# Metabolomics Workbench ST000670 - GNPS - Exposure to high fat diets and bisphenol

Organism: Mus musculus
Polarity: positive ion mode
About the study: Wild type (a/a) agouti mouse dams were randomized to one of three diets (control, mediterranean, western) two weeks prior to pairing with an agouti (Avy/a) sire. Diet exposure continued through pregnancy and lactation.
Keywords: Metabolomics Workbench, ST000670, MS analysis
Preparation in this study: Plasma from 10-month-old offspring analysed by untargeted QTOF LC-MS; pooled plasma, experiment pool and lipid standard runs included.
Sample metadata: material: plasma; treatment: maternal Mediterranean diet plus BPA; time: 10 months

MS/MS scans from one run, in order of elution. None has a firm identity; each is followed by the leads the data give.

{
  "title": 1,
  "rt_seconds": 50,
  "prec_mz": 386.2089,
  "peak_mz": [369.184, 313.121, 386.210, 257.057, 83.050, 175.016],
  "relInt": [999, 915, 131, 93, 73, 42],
  "annotation": ["C19H30O5P+ (NH3 lost)", "C15H22O5P+ (C4H11N lost)", "precursor", "C11H14O5P+", "", "C6H8O4P+"]
}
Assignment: Tentative composition C19H33NO5P+. Estimated probability 0.57.

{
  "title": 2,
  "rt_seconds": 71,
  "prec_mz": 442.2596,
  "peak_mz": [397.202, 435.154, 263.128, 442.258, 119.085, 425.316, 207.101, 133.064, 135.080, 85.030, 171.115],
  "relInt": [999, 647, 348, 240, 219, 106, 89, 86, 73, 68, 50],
  "annotation": ["C24H29O5+ (C2H7N lost)", "", "C15H19O4+", "precursor", "C9H11+", "", "C12H15O3+", "", "C9H11O+", "", ""]
}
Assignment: Tentative composition C26H36NO5+. Possibly formed in the source. Estimated probability 0.82.

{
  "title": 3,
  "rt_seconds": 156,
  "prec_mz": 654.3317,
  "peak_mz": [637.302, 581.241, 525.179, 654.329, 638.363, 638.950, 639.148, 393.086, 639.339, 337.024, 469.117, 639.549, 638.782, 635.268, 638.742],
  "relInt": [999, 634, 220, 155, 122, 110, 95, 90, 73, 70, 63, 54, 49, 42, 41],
  "annotation": ["C33H51O8P2+ (NH3 lost)", "C29H43O8P2+ (C4H11N lost)", "C25H35O8P2+", "precursor", "", "", "", "C15H23O8P2+", "", "", "C21H27O8P2+", "", "", "", ""]
}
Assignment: [M+NH4]+ of C33H50O8P2; best candidate, uncertain: CC(C)(C)c1ccc(OP2(=O)OCC3(CO2)COP(=O)(Oc2ccc(C(C)(C)C)cc2C(C)(C)C)OC3)c(C(C)(C)C)c1. Estimated probability 0.61.
Chance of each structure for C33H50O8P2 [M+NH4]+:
  CC(C)(C)c1ccc(OP2(=O)OCC3(CO2)COP(=O)(Oc2ccc(C(C)(C)C)cc2C(C)(C)C)OC3)c(C(C)(C)C)c1: 0.61
  none of these: 0.39

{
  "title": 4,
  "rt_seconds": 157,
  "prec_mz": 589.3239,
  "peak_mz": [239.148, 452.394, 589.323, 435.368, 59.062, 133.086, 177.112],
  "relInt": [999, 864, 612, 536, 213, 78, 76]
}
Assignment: Tentative composition C35H45N2O6+. This ion alone may not settle the call. Much of the strong signal is not assigned to this ion.

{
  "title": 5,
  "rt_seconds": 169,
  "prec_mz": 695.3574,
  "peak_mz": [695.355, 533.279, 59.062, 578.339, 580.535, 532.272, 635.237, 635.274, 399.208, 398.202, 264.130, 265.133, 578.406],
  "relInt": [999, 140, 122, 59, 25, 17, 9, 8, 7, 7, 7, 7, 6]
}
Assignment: Tentative composition C35H57N2O8P2+. This ion alone may not settle the call.

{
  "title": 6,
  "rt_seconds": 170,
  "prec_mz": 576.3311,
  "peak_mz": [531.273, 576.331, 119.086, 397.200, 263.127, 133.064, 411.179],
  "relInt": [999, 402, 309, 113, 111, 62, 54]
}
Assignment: Mass differences fit C2H7N to 531.273. By mass alone: 119.086 C9H11+. Candidate ion formulas, none certain: C28H51NO9P+, score 0.34; C35H46NO6+, score 0.13.

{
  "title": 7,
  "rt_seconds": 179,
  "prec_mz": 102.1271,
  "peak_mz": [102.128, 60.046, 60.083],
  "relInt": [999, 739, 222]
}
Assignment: Tentative composition C6H16N+.

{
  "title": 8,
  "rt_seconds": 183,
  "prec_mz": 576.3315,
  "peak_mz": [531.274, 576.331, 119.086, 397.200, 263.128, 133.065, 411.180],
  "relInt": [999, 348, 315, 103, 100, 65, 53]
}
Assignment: Mass differences fit C2H7N to 531.274. By mass alone: 119.086 C9H11+. Candidate ion formulas, none certain: C28H51NO9P+, score 0.23; C35H46NO6+, score 0.20.
